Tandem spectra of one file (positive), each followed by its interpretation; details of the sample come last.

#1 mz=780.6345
73.028/2
86.096/4 C5H12N+
104.107/100 C5H14NO+
105.110/3
132.102/28 C6H14NO2+
133.105/2
178.107/4 C7H16NO4+
236.149/12 C10H22NO5+
496.362/2
498.380/3
ID: C46H86NO8+; most likely C46H86NO8 as [M]+. No structure assigned. Confidence 0.89. tR 21.8 min.

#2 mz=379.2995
81.070/9 C6H9+
93.087/2
95.085/3 C7H11+
109.101/37 C8H13+
113.941/4
157.101/5 C12H13+
173.097/3
175.112/3 C12H15O+
285.210/3
379.299/100 C27H39O+ precursor
ID: Tentative composition C27H39O+. Confidence 0.59. tR 22.5 min.
Ranked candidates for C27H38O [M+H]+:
CC1=CC=C(CCC(=O)C2CCC3C2CCC2C4CCC(C)CC4=CCC23)C1: 0.20
C=C=CC=CC(CC)C1=CCC2C3CC=C4CC(O)CCC4(C)C3CCC12C: 0.08
other: 0.72

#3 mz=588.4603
91.111/3
120.897/3
175.209/3
245.893/3
289.868/3
346.240/3
348.251/100 C19H35NNaO3+
362.272/5
453.076/3
505.129/3
ID: C34H63NNaO5+; most likely C34H63NO5 as [M+Na]+. No structure assigned. Likely class: Carboxylic acids and derivatives. This scan alone may not settle the call. Confidence 0.91. tR 24.1 min.
Ranked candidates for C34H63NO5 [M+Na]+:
CC(C)CCCCCCCC=CCCC(=O)OC(CCCCCCCCCCCC(C)C)CC(=O)NCC(=O)O: 0.28
CCCCCC=CCCCCCCCC(=O)OC(CCCCCCCC)CCCCCCCC(=O)NCC(=O)O: 0.13
2-[9-[(Z)-tetradec-9-enoyl]oxyoctadecanoylamino]acetic acid, CCCCC=CCCCCCCCC(=O)OC(CCCCCCCCC)CCCCCCCC(=O)NCC(=O)O: 0.03
other: 0.56

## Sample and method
Source given for the study: environmental samples
Acquired on: Q Exactive
Preparation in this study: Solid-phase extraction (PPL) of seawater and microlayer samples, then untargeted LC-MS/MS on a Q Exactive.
This injection: setting: seaspray mesocosm; extract: solid-phase extraction (PPL); material: total organic matter
Data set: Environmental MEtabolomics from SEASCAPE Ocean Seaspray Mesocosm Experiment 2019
